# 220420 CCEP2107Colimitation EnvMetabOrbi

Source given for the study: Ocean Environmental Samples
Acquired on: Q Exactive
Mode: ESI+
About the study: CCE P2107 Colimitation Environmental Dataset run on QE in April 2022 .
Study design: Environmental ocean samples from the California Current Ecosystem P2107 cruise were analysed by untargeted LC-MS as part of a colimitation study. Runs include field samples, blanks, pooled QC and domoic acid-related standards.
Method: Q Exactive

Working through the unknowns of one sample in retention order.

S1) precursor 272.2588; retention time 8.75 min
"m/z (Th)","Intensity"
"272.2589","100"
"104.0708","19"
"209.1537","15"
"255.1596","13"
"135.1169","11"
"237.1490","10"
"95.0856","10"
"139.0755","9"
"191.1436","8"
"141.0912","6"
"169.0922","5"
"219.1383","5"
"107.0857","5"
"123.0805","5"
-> Best ion formula, uncertain: C16H34NO2+.

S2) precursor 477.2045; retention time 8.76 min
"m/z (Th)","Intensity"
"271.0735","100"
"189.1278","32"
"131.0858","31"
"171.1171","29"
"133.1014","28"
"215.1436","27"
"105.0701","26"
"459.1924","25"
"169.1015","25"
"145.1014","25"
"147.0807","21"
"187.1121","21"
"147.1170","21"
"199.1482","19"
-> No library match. Candidate ion formulas, none certain: C25H34O7P+ (100% of fragment height). Top candidate: [M+H]+ of C25H33O7P. If C25H34O7P+: assigned ions: 459.1924 C25H32O6P+, 271.0735 C12H16O5P+, 215.1436 C15H19O+, 199.1482 C15H19+, 189.1278 C13H17O+, 187.1121 C13H15O+, 171.1171 C13H15+, 169.1015 C13H13+, 147.1170 C11H15+, 147.0807 C10H11O+, 145.1014 C11H13+, 133.1014 C10H13+, 131.0858 C10H11+, 105.0701 C8H9+.

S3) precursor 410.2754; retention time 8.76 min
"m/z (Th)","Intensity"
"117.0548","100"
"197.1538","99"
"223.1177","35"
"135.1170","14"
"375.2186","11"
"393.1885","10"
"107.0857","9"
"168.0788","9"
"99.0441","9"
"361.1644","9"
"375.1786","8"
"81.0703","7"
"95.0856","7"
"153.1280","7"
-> Best ion formula, uncertain: C19H40NO8+. (p = 0.72).
Annotated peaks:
- 81.0703 C6H9+
- 95.0856 C7H11+
- 99.0441 C5H7O2+
- 107.0857 C8H11+
- 117.0548 C5H9O3+
- 135.1170 C10H15+
- 153.1280 C10H17O+
- 197.1538 C12H21O2+
- 223.1177 C9H19O6+

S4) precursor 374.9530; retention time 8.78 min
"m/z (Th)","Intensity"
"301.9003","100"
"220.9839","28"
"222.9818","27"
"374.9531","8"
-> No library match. Candidate ion formulas, none certain: C16H9BrClN2O2+ (47% of fragment height). Top candidate: [M+H]+ of C16H8BrClN2O2.

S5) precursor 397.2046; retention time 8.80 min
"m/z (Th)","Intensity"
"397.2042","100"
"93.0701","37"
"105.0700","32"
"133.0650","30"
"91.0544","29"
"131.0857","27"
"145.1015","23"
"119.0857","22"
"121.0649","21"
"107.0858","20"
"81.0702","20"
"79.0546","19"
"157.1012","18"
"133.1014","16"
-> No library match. Candidate ion formulas, none certain: C21H33O5S+ (100% of fragment height); C24H30ClN2O+ (100% of fragment height). Top candidate: [M+H]+ of C21H32O5S. If C21H33O5S+: peaks explained: 157.1012 C12H13+, 145.1015 C11H13+, 133.1014 C10H13+, 133.0650 C9H9O+, 131.0857 C10H11+, 121.0649 C8H9O+, 119.0857 C9H11+, 107.0858 C8H11+, 105.0700 C8H9+, 93.0701 C7H9+, 91.0544 C7H7+, 81.0702 C6H9+, 79.0546 C6H7+.

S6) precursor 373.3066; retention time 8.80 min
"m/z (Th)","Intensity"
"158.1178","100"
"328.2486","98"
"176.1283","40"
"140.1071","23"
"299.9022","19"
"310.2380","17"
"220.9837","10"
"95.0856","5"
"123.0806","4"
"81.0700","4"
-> Best ion formula, uncertain: C20H41N2O4+. (p = 0.71).
Annotated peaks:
- 81.0700 C6H9+
- 95.0856 C7H11+
- 123.0806 C8H11O+
- 140.1071 C8H14NO+
- 158.1178 C8H16NO2+
- 176.1283 C8H18NO3+
- 310.2380 C18H32NO3+ loss of C2H9NO
- 328.2486 C18H34NO4+ loss of C2H7N

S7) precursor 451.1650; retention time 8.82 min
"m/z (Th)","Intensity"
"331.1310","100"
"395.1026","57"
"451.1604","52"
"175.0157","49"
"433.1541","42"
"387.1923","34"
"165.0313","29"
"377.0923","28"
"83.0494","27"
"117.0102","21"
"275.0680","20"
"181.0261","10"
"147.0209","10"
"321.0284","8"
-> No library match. Candidate ion formulas, none certain: C19H33O8P2+ (100% of fragment height). Top candidate: [M+H]+ of C19H32O8P2. If C19H33O8P2+: fragment formulas: 433.1541 C19H31O7P2+, 395.1026 C15H25O8P2+, 377.0923 C15H23O7P2+, 321.0284 C11H15O7P2+, 181.0261 C5H10O5P+, 175.0157 C6H8O4P+, 165.0313 C5H10O4P+, 147.0209 C5H8O3P+, 83.0494 C5H7O+. Losses from the precursor: H2O to 433.1541, C4H8 to 395.1026.

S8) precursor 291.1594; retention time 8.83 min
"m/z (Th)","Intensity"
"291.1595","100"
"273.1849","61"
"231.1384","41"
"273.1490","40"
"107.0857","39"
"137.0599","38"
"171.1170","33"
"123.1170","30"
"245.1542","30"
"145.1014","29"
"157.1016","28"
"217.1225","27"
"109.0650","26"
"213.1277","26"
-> Composition C17H23O4+; not identified further. (p = 0.99).
Annotated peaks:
- 107.0857 C8H11+
- 109.0650 C7H9O+
- 123.1170 C9H15+
- 137.0599 C8H9O2+
- 145.1014 C11H13+
- 157.1016 C12H13+
- 171.1170 C13H15+
- 213.1277 C15H17O+ loss of C2H6O3
- 217.1225 C14H17O2+ loss of C3H6O2
- 231.1384 C15H19O2+ loss of C2H4O2
- 245.1542 C16H21O2+ loss of CH2O2
- 273.1490 C17H21O3+ loss of H2O
- 291.1595 C17H23O4+ precursor

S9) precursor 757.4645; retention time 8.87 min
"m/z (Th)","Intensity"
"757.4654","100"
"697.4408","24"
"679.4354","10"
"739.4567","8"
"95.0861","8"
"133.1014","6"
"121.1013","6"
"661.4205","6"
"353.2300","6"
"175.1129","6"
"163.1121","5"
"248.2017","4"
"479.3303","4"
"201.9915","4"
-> Ion C42H65N2O10+, likely [M+H]+ of C42H64N2O10; structure open. This scan alone may not settle the call. (p = 0.70).
Annotated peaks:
- 95.0861 C7H11+
- 121.1013 C9H13+
- 133.1014 C10H13+
- 163.1121 C11H15O+
- 175.1129 C12H15O+
- 248.2017 C16H26NO+
- 353.2300 C15H33N2O7+
- 661.4205 C40H57N2O6+ loss of C2H8O4
- 697.4408 C40H61N2O8+ loss of C2H4O2
- 757.4654 C42H65N2O10+ precursor

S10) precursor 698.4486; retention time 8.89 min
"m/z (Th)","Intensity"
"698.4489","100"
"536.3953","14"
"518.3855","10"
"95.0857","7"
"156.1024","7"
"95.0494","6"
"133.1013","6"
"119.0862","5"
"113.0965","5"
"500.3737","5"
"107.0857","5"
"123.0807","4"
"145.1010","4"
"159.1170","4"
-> Best ion formula, uncertain: C37H64NO11+. This scan alone may not settle the call. (p = 0.69).
Annotated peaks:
- 95.0494 C6H7O+
- 95.0857 C7H11+
- 107.0857 C8H11+
- 113.0965 C7H13O+
- 119.0862 C9H11+
- 123.0807 C8H11O+
- 133.1013 C10H13+
- 145.1010 C11H13+
- 156.1024 C8H14NO2+
- 159.1170 C12H15+
- 500.3737 C31H50NO4+
- 518.3855 C31H52NO5+
- 536.3953 C31H54NO6+
- 698.4489 C37H64NO11+ precursor

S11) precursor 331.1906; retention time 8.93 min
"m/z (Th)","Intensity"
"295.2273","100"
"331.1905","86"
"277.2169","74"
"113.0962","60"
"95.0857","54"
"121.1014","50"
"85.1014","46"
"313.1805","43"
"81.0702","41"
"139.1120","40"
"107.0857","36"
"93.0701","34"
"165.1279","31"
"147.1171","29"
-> Composition C20H27O4+; not identified further. (p = 0.99).
Annotated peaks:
- 81.0702 C6H9+
- 85.1014 C6H13+
- 93.0701 C7H9+
- 95.0857 C7H11+
- 107.0857 C8H11+
- 113.0962 C7H13O+
- 121.1014 C9H13+
- 139.1120 C9H15O+
- 147.1171 C11H15+
- 165.1279 C11H17O+
- 313.1805 C20H25O3+ loss of H2O
- 331.1905 C20H27O4+ precursor

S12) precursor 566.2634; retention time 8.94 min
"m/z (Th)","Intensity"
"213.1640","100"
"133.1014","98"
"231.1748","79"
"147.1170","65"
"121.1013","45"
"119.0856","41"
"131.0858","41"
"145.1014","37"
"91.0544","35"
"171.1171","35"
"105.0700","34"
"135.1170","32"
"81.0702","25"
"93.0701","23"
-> A weak lead: SQMG 16:4, C25H40O11S, [M+NH4]+. (p = 0.56).
Annotated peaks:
- 81.0702 C6H9+
- 91.0544 C7H7+
- 93.0701 C7H9+
- 105.0700 C8H9+
- 119.0856 C9H11+
- 121.1013 C9H13+
- 131.0858 C10H11+
- 133.1014 C10H13+
- 135.1170 C10H15+
- 145.1014 C11H13+
- 147.1170 C11H15+
- 171.1171 C13H15+
- 213.1640 C16H21+
- 231.1748 C16H23O+

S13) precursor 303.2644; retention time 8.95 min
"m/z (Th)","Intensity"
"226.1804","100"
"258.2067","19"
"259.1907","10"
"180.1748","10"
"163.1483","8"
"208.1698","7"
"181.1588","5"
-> Best ion formula, uncertain: C16H35N2O3+. (p = 0.60).
Annotated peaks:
- 163.1483 C12H19+
- 208.1698 C13H22NO+ loss of C3H13NO2
- 226.1804 C13H24NO2+ loss of C3H11NO
- 258.2067 C14H28NO3+ loss of C2H7N

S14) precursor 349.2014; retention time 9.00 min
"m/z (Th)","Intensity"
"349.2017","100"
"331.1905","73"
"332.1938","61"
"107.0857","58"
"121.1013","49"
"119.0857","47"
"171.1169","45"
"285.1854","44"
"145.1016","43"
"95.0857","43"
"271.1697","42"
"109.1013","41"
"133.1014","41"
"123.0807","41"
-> Ion C20H29O5+, likely [M+H]+ of C20H28O5; structure open. (p = 0.83).
Annotated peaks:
- 95.0857 C7H11+
- 107.0857 C8H11+
- 109.1013 C8H13+
- 119.0857 C9H11+
- 121.1013 C9H13+
- 123.0807 C8H11O+
- 133.1014 C10H13+
- 145.1016 C11H13+
- 171.1169 C13H15+
- 271.1697 C18H23O2+ loss of C2H6O3
- 285.1854 C19H25O2+ loss of CH2O2 + H2O
- 331.1905 C20H27O4+ loss of H2O
- 349.2017 C20H29O5+ precursor
Ranked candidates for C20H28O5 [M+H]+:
- CC1=CC2OC(=O)C(C)=C2CCC2(C)OC2CCC(C)(OO)C=CC1, p=0.06
- CC1=CC(OO)CC(C)=CC2OC(=O)C(C)=C2CCC2(C)OC2CC1, p=0.06
- CC1=CCCC2(C)OC2CCC(C)=CC2(OO)OC(=O)C(C)=C2CC1, p=0.03
- not listed, p=0.85

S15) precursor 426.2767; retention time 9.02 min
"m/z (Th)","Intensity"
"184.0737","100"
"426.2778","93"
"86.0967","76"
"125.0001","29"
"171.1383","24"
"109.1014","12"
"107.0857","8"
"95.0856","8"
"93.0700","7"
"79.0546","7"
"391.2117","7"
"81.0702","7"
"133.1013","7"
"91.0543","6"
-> Best ion formula, uncertain: C23H41NO4P+. (p = 0.53).
Annotated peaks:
- 79.0546 C6H7+
- 81.0702 C6H9+
- 86.0967 C5H12N+
- 91.0543 C7H7+
- 93.0700 C7H9+
- 95.0856 C7H11+
- 107.0857 C8H11+
- 109.1014 C8H13+
- 125.0001 C2H6O4P+
- 133.1013 C10H13+
- 184.0737 C5H15NO4P+
- 426.2778 C23H41NO4P+ precursor

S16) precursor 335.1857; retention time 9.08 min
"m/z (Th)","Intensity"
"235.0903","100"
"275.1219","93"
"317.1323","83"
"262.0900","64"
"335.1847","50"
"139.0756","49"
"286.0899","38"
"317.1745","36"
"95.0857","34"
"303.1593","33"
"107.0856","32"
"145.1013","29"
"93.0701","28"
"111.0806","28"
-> Best ion formula, uncertain: C19H27O5+. (p = 0.75).
Annotated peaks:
- 93.0701 C7H9+
- 95.0857 C7H11+
- 107.0856 C8H11+
- 111.0806 C7H11O+
- 139.0756 C8H11O2+
- 145.1013 C11H13+
- 303.1593 C18H23O4+ loss of CH4O
- 317.1745 C19H25O4+ loss of H2O
- 335.1847 C19H27O5+ precursor

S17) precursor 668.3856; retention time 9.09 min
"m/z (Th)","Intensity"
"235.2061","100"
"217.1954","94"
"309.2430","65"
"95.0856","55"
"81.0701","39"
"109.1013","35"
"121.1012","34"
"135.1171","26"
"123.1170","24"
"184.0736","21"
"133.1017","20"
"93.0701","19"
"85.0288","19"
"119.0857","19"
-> Best ion formula, uncertain: C31H58NO14+.
Annotated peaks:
- 81.0701 C6H9+
- 85.0288 C4H5O2+
- 93.0701 C7H9+
- 95.0856 C7H11+
- 109.1013 C8H13+
- 119.0857 C9H11+
- 121.1012 C9H13+
- 123.1170 C9H15+
- 133.1017 C10H13+
- 135.1171 C10H15+
- 184.0736 C9H12O4+•
- 217.1954 C16H25+
- 235.2061 C16H27O+
- 309.2430 C19H33O3+

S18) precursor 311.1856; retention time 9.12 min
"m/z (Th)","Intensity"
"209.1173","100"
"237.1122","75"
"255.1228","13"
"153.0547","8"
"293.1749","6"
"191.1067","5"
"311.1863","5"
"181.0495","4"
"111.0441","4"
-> Best ion formula, uncertain: C17H27O5+. (p = 0.83).
Annotated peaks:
- 111.0441 C6H7O2+
- 153.0547 C8H9O3+
- 181.0495 C9H9O4+
- 191.1067 C12H15O2+
- 209.1173 C12H17O3+
- 237.1122 C13H17O4+ loss of C4H10O
- 255.1228 C13H19O5+ loss of C4H8
- 293.1749 C17H25O4+ loss of H2O
- 311.1863 C17H27O5+ precursor

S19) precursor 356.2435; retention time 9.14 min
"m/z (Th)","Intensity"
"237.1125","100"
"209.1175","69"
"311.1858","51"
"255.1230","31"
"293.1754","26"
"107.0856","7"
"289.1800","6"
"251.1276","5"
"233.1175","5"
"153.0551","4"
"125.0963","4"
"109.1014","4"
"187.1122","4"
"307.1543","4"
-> Best ion formula, uncertain: C19H34NO5+. (p = 0.76).
Annotated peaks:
- 107.0856 C8H11+
- 109.1014 C8H13+
- 125.0963 C8H13O+
- 153.0551 C8H9O3+
- 187.1122 C13H15O+
- 209.1175 C12H17O3+
- 255.1230 C13H19O5+
- 289.1800 C18H25O3+ loss of CH9NO2
- 293.1754 C17H25O4+ loss of C2H9NO
- 311.1858 C17H27O5+ loss of C2H7N

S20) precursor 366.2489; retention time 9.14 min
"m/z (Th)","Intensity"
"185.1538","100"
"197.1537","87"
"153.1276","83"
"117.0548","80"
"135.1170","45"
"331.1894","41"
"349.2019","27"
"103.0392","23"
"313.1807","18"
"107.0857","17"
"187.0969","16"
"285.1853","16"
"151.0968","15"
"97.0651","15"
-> Ion C17H36NO7+, likely [M+NH4]+ of C17H32O7; structure open. (p = 0.79).
Annotated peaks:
- 97.0651 C6H9O+
- 103.0392 C4H7O3+
- 107.0857 C8H11+
- 117.0548 C5H9O3+
- 135.1170 C10H15+
- 151.0968 C6H15O4+
- 153.1276 C10H17O+
- 185.1538 C11H21O2+
- 187.0969 C9H15O4+
- 197.1537 C12H21O2+

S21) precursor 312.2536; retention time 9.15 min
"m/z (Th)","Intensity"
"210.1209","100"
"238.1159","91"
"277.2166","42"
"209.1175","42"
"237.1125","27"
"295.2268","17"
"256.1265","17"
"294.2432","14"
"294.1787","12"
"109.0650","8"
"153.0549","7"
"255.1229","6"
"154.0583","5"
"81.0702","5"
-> Ion C18H34NO3+, likely [M+NH4]+ of C18H30O3; structure open. Much of the strong signal is not assigned to this ion.

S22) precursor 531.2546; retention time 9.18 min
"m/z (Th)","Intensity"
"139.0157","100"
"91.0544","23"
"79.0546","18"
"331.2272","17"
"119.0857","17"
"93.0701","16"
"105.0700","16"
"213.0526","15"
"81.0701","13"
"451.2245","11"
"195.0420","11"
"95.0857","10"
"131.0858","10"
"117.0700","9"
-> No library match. Candidate ion formulas, none certain: C26H44O7PS+ (100% of fragment height). Fragments with one fitting formula: 131.0858 C10H11+, 119.0857 C9H11+, 117.0700 C9H9+, 105.0700 C8H9+, 95.0857 C7H11+, 93.0701 C7H9+, 91.0544 C7H7+, 81.0701 C6H9+, 79.0546 C6H7+. Often a marker: 91.0544 (benzyl or tropylium); isomers are possible.

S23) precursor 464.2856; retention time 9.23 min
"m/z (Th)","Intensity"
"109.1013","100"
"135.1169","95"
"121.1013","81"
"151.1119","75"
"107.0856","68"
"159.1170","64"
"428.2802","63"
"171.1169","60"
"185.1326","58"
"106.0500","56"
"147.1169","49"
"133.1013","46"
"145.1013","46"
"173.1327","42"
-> Best ion formula, uncertain: C22H42NO9+. (p = 0.56).
Annotated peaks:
- 107.0856 C8H11+
- 109.1013 C8H13+
- 121.1013 C9H13+
- 133.1013 C10H13+
- 135.1169 C10H15+
- 145.1013 C11H13+
- 147.1169 C11H15+
- 151.1119 C10H15O+
- 159.1170 C12H15+
- 171.1169 C13H15+
- 173.1327 C13H17+
- 185.1326 C14H17+

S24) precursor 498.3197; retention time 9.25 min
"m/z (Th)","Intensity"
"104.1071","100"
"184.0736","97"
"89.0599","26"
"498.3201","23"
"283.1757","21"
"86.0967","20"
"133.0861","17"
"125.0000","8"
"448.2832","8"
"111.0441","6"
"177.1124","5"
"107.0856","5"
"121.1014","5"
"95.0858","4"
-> A weak lead: LPC 15:0;O, C23H48NO8P, [M+H]+. (p = 0.83).
Annotated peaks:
- 86.0967 C5H12N+
- 89.0599 C4H9O2+
- 95.0858 C7H11+
- 104.1071 C5H14NO+
- 107.0856 C8H11+
- 111.0441 C6H7O2+
- 121.1014 C9H13+
- 125.0000 C2H6O4P+
- 133.0861 C6H13O3+
- 177.1124 C8H17O4+
- 184.0736 C5H15NO4P+
- 448.2832 C22H43NO6P+ loss of CH6O2
- 498.3201 C23H49NO8P+ precursor

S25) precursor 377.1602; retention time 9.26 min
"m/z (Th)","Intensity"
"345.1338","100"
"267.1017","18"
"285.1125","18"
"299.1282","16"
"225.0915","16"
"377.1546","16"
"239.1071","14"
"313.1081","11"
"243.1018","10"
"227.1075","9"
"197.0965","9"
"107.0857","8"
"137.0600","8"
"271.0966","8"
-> Ion C20H25O7+, likely [M+H]+ of C20H24O7; structure open. (p = 0.90).
Annotated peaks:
- 107.0857 C8H11+
- 137.0600 C8H9O2+
- 197.0965 C14H13O+
- 225.0915 C15H13O2+
- 227.1075 C15H15O2+
- 239.1071 C16H15O2+
- 243.1018 C15H15O3+
- 267.1017 C17H15O3+
- 271.0966 C16H15O4+
- 285.1125 C17H17O4+ loss of C3H8O3
- 299.1282 C18H19O4+ loss of C2H6O3
- 313.1081 C18H17O5+ loss of C2H8O2
- 345.1338 C19H21O6+ loss of CH4O

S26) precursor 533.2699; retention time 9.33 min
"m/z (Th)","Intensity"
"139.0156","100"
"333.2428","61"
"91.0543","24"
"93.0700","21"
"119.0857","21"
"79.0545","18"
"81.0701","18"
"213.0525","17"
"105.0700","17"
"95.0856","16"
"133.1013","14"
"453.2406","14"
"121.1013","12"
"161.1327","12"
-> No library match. Formula: undetermined. Fragments with one fitting formula: 161.1327 C12H17+, 133.1013 C10H13+, 121.1013 C9H13+, 119.0857 C9H11+, 105.0700 C8H9+, 95.0856 C7H11+, 93.0700 C7H9+, 91.0543 C7H7+, 81.0701 C6H9+, 79.0545 C6H7+. Often a marker: 91.0543 (benzyl or tropylium); isomers are possible.

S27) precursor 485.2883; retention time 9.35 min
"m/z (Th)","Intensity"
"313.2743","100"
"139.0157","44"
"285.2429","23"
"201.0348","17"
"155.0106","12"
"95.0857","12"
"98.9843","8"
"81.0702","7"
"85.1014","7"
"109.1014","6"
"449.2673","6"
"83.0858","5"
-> A weak lead: LPG 16:0, C22H45O9P, [M+H]+. (p = 0.67).
Annotated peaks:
- 81.0702 C6H9+
- 83.0858 C6H11+
- 85.1014 C6H13+
- 95.0857 C7H11+
- 98.9843 H4O4P+
- 109.1014 C8H13+
- 139.0157 C3H8O4P+
- 155.0106 C3H8O5P+
- 285.2429 C17H33O3+
- 313.2743 C19H37O3+
- 449.2673 C22H42O7P+ loss of 2 H2O

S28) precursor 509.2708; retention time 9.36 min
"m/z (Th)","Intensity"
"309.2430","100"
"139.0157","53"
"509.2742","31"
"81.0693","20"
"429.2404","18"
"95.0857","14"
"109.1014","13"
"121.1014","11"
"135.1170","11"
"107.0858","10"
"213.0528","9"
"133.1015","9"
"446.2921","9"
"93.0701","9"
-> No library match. Formula: undetermined. Fragments with one fitting formula: 135.1170 C10H15+, 133.1015 C10H13+, 121.1014 C9H13+, 109.1014 C8H13+, 107.0858 C8H11+, 95.0857 C7H11+, 93.0701 C7H9+.

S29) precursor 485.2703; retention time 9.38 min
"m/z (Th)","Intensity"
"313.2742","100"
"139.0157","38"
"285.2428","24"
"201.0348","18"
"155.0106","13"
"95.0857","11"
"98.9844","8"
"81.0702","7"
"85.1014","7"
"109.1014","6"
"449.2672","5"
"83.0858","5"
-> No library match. Formula: undetermined. Fragments with one fitting formula: 109.1014 C8H13+, 95.0857 C7H11+, 85.1014 C6H13+, 81.0702 C6H9+.
